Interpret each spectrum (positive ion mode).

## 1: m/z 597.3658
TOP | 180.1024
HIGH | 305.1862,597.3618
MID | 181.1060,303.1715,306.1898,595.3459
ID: [M+H]+ of C33H48N4O6, probably Stercobilinogen, CCC1C(=O)NC(Cc2[nH]c(Cc3[nH]c(CC4NC(=O)C(C)C4CC)c(C)c3CCC(=O)O)c(CCC(=O)O)c2C)C1C. Likely class: Tetrapyrroles and derivatives. Estimated probability 0.72. Retention 4.7 min.
Peak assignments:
m/z 180.1024 C10H14NO2+
m/z 303.1715 C17H23N2O3+
m/z 305.1862 C17H25N2O3+
m/z 597.3618 precursor
Ranked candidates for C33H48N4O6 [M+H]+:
Stercobilinogen, CCC1C(=O)NC(Cc2[nH]c(Cc3[nH]c(CC4NC(=O)C(C)C4CC)c(C)c3CCC(=O)O)c(CCC(=O)O)c2C)C1C (72%)
other (28%)

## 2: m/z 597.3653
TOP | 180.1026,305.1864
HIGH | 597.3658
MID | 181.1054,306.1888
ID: [M+H]+ of C33H48N4O6, probably Stercobilinogen, CCC1C(=O)NC(Cc2[nH]c(Cc3[nH]c(CC4NC(=O)C(C)C4CC)c(C)c3CCC(=O)O)c(CCC(=O)O)c2C)C1C. Likely class: Tetrapyrroles and derivatives. Estimated probability 0.72. Retention 4.7 min.
Peak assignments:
m/z 180.1026 C10H14NO2+
m/z 305.1864 C17H25N2O3+
m/z 597.3658 precursor
Ranked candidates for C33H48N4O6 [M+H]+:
Stercobilinogen, CCC1C(=O)NC(Cc2[nH]c(Cc3[nH]c(CC4NC(=O)C(C)C4CC)c(C)c3CCC(=O)O)c(CCC(=O)O)c2C)C1C (72%)
other (28%)

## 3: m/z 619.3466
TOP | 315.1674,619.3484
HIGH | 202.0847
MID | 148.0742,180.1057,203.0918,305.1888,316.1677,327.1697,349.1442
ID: [M+Na]+ of C33H48N4O6, probably Stercobilinogen, CCC1C(=O)NC(Cc2[nH]c(Cc3[nH]c(CC4NC(=O)C(C)C4CC)c(C)c3CCC(=O)O)c(CCC(=O)O)c2C)C1C. Estimated probability 0.72. Retention 4.7 min.
Peak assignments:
m/z 148.0742 C7H11NNaO+
m/z 202.0847 C10H13NNaO2+
m/z 203.0918 C9H15O5+
m/z 305.1888 C20H26NaO+
m/z 316.1677 C20H23NNaO+
m/z 349.1442 C22H21O4+
m/z 619.3484 precursor
Ranked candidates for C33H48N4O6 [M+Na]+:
Stercobilinogen, CCC1C(=O)NC(Cc2[nH]c(Cc3[nH]c(CC4NC(=O)C(C)C4CC)c(C)c3CCC(=O)O)c(CCC(=O)O)c2C)C1C (72%)
other (28%)

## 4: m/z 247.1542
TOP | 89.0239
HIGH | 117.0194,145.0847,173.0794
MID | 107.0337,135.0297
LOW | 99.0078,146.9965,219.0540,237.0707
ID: C12H23O5+; most likely C12H22O5 as [M+H]+. No structure assigned. A better scan would help confirm this. Estimated probability 0.93. Retention 4.7 min.
Peak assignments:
m/z 89.0239 C3H5O3+
m/z 107.0337 C3H7O4+
m/z 117.0194 C4H5O4+
m/z 135.0297 C4H7O5+
Ranked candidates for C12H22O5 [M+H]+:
dibutyl (s)-malate, CCCCOC(=O)CC(O)C(=O)OCCCC (17%)
butyl 2-(2-butoxy-2-oxoethoxy)acetate, CCCCOC(=O)COCC(=O)OCCCC (5%)
other (78%)

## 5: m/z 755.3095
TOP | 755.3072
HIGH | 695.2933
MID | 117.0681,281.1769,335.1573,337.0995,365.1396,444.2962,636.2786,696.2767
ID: Ion formula probably C34H52NaO17+. A better scan would help confirm this. Retention 4.8 min.

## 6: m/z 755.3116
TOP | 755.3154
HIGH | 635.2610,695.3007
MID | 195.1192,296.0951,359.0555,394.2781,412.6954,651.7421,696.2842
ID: Ion formula probably C34H52NaO17+. A better scan would help confirm this. Retention 4.8 min.

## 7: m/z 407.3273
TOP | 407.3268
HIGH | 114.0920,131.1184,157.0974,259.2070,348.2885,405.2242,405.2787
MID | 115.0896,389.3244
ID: Ion formula probably C24H43N2O3+. Retention 4.8 min.

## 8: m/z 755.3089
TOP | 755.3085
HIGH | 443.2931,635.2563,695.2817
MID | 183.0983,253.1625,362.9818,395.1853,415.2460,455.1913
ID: Ion formula probably C34H52NaO17+. A better scan would help confirm this. Retention 4.8 min.

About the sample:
Organism or sample type: Homo sapiens
Mass spectrometer: maXis
Study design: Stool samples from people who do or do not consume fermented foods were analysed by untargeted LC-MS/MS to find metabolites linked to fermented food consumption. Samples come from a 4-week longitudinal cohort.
Material: feces
Dataset: Danone fermentation study
